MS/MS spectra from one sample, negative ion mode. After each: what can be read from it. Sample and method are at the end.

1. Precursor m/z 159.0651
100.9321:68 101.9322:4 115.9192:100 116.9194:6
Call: Likely inorganic or metal-containing ion. Confidence 0.80. The spectrum may be mixed. Observed at 1163 s. Collision energy 21.5.

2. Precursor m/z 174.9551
112.9839:4 128.9273:3 146.9600:100[C3ClN2O3- (CO lost)] 158.8898:5 174.9553:23[C4ClN2O4- (precursor)]
Call: Best ion formula, uncertain: C4ClN2O4-. Confidence 0.50. Observed at 1169 s. Collision energy 21.5.
Structure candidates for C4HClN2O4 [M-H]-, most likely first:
  1-chloro-1,3-diazinane-2,4,5,6-tetrone, O=C1NC(=O)N(Cl)C(=O)C1=O (13%)
  O=C1NC(=O)C(=O)N(Cl)C1=O (in silico) (3%)
  not listed (84%)

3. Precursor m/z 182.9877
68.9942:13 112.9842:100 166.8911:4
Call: Likely inorganic or metal-containing ion. A better scan would help confirm this. Confidence 0.78. Observed at 1174 s. Collision energy 21.5.

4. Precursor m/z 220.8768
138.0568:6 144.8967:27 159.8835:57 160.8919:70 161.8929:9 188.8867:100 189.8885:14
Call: Likely inorganic or metal-containing ion. Confidence 0.80. Observed at 1170 s. Collision energy 21.5.

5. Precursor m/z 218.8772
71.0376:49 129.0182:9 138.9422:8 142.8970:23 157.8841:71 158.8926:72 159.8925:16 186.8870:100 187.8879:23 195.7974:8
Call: Likely inorganic or metal-containing ion. Confidence 0.80. Observed at 1162 s. Collision energy 21.5.

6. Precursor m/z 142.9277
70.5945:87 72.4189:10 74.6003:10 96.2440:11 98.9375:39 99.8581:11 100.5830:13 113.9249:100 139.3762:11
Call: Likely inorganic or metal-containing ion. A better scan would help confirm this. Confidence 0.78. Observed at 1177 s. Collision energy 21.5.

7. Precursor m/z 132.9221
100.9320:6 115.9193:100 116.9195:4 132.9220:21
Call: Likely inorganic or metal-containing ion. A better scan would help confirm this. Confidence 0.78. Observed at 1161 s. Collision energy 21.5.

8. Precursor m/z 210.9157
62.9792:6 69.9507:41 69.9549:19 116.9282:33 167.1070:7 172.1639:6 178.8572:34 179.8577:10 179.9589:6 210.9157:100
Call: Likely inorganic or metal-containing ion. Confidence 0.80. Observed at 1168 s. Collision energy 21.5.

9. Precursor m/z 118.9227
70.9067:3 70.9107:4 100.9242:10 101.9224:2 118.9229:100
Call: Likely inorganic or metal-containing ion. Confidence 0.80. The spectrum may be mixed. Observed at 1161 s. Collision energy 21.5.

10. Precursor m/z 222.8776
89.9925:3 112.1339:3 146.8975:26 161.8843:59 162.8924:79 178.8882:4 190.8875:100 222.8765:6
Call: Likely inorganic or metal-containing ion. Confidence 0.80. Observed at 1160 s. Collision energy 21.5.

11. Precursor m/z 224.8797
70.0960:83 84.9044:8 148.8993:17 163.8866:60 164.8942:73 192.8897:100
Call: Likely inorganic or metal-containing ion. Confidence 0.80. Observed at 1167 s. Collision energy 21.5.

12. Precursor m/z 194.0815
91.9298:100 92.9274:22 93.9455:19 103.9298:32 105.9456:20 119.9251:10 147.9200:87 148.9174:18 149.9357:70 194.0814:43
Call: Likely inorganic or metal-containing ion. Confidence 0.80. The spectrum may be mixed. Observed at 1172 s. Collision energy 21.5.

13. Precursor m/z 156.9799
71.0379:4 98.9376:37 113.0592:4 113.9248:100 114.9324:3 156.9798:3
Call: Likely inorganic or metal-containing ion. Confidence 0.80. Observed at 1167 s. Collision energy 21.5.

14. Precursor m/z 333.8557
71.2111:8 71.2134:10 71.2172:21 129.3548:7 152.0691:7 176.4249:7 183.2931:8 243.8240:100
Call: Likely inorganic or metal-containing ion. A better scan would help confirm this. Confidence 0.78. Observed at 1171 s. Collision energy 21.5.

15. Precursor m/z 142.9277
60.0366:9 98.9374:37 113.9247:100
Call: Likely inorganic or metal-containing ion. A better scan would help confirm this. Confidence 0.78. Observed at 1166 s. Collision energy 21.5.

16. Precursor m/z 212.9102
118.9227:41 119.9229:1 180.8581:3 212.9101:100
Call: Likely inorganic or metal-containing ion. Confidence 0.80. Observed at 1172 s. Collision energy 21.5.

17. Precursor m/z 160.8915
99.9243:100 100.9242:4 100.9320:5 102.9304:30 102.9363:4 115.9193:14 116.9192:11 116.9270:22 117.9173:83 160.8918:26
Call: Likely inorganic or metal-containing ion. Confidence 0.80. The spectrum may be mixed. Observed at 1162 s. Collision energy 21.5.

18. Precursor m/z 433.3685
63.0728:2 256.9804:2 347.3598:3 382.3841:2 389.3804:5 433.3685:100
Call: Composition C28H49O3-; not identified further. A better scan would help confirm this. Observed at 1175 s. Collision energy 21.5.

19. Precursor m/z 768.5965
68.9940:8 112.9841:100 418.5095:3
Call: Best ion formula, uncertain: C42H83NNaO9-. This ion alone may not settle the call. Much of the strong signal is not assigned to this ion. Observed at 1165 s. Collision energy 21.5.

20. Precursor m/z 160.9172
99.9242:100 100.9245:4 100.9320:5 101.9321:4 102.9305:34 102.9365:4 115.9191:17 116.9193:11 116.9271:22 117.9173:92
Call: Likely inorganic or metal-containing ion. Confidence 0.80. The spectrum may be mixed. Observed at 1167 s. Collision energy 21.5.

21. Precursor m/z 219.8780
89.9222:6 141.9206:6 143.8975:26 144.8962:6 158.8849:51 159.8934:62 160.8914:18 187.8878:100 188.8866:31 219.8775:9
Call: Likely inorganic or metal-containing ion. Confidence 0.80. Observed at 1160 s. Collision energy 21.5.

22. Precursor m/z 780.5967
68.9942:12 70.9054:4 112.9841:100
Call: Best ion formula, uncertain: C43H83NNaO9-. This ion alone may not settle the call. Much of the strong signal is not assigned to this ion. Observed at 1176 s. Collision energy 21.5.

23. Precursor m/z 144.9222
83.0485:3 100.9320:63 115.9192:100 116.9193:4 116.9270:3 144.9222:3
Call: Likely inorganic or metal-containing ion. Confidence 0.80. Observed at 1161 s. Collision energy 21.5.

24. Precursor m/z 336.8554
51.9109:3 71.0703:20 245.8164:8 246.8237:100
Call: Likely inorganic or metal-containing ion. A better scan would help confirm this. Confidence 0.78. Observed at 1172 s. Collision energy 21.5.

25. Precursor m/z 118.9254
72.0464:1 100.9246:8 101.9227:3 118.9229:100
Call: Likely inorganic or metal-containing ion. A better scan would help confirm this. Confidence 0.78. Observed at 1160 s. Collision energy 21.5.

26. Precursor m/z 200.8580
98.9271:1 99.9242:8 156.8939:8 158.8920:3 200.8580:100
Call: Likely inorganic or metal-containing ion. Confidence 0.80. Observed at 1169 s. Collision energy 21.5.

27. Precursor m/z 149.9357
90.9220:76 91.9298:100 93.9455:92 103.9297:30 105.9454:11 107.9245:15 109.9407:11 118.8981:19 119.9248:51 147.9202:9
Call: Likely inorganic or metal-containing ion. Confidence 0.80. Observed at 1173 s. Collision energy 21.5.

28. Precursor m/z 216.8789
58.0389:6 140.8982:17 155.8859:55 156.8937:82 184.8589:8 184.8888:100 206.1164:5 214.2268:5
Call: Likely inorganic or metal-containing ion. Confidence 0.80. Observed at 1174 s. Collision energy 21.5.

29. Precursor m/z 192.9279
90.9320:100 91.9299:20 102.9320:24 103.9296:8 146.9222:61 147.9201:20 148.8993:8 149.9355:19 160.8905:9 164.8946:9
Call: Likely inorganic or metal-containing ion. Confidence 0.80. Observed at 1177 s. Collision energy 21.5.

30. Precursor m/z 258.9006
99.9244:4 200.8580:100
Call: Likely inorganic or metal-containing ion. A better scan would help confirm this. Confidence 0.78. Observed at 1173 s. Collision energy 21.5.

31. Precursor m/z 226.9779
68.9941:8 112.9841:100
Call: Likely inorganic or metal-containing ion. A better scan would help confirm this. Confidence 0.78. Observed at 1176 s. Collision energy 21.5.

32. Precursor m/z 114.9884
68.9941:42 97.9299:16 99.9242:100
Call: Likely inorganic or metal-containing ion. A better scan would help confirm this. Confidence 0.78. The spectrum may be mixed. Observed at 1172 s. Collision energy 21.5.

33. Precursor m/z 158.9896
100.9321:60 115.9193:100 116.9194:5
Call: Likely inorganic or metal-containing ion. Confidence 0.80. The spectrum may be mixed. Observed at 1172 s. Collision energy 21.5.

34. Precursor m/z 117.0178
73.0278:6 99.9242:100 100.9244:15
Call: Likely inorganic or metal-containing ion. Confidence 0.80. The spectrum may be mixed. Observed at 1161 s. Collision energy 21.5.

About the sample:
Sample origin: Solanum lycopersicum
Instrument: Thermo Q Exactive Plus Orbitrap
Preparation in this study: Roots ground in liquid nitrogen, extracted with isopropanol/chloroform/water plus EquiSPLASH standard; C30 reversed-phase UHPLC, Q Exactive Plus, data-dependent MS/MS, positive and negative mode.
Strain: Moneymaker
Material: roots
Extract: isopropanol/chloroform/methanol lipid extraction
Treatment: control (no waterlogging)
Method: C30 reversed phase, negative mode
Title: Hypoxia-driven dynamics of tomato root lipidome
